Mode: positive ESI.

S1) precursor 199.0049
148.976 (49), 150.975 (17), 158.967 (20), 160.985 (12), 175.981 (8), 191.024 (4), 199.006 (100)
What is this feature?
Likely inorganic or metal-containing ion. Confidence 0.80. Eluted at 14.5 min.

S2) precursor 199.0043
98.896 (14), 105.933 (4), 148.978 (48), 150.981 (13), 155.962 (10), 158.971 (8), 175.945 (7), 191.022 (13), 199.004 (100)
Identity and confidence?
Likely inorganic or metal-containing ion. Confidence 0.80. Eluted at 14.4 min.

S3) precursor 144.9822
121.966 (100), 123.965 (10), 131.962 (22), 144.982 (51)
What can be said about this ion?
Likely inorganic or metal-containing ion. Confidence 0.80. Eluted at 14.4 min.

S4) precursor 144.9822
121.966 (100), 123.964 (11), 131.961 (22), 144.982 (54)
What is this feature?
Likely inorganic or metal-containing ion. Confidence 0.80. Eluted at 14.5 min.

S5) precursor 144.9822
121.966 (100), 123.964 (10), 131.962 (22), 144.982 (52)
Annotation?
Likely inorganic or metal-containing ion. Confidence 0.80. Eluted at 14.5 min.

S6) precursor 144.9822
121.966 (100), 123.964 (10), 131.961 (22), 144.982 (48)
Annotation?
Likely inorganic or metal-containing ion. Confidence 0.80. Eluted at 14.4 min.

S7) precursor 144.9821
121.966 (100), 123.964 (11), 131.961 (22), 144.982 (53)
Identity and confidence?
Likely inorganic or metal-containing ion. Confidence 0.80. Eluted at 14.5 min.

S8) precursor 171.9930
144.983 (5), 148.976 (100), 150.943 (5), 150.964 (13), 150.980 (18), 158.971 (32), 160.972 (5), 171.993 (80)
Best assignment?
Likely inorganic or metal-containing ion. Confidence 0.80. Eluted at 14.5 min.

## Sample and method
Sample origin: Citrus sinensis
MS platform: maXis 4G
Study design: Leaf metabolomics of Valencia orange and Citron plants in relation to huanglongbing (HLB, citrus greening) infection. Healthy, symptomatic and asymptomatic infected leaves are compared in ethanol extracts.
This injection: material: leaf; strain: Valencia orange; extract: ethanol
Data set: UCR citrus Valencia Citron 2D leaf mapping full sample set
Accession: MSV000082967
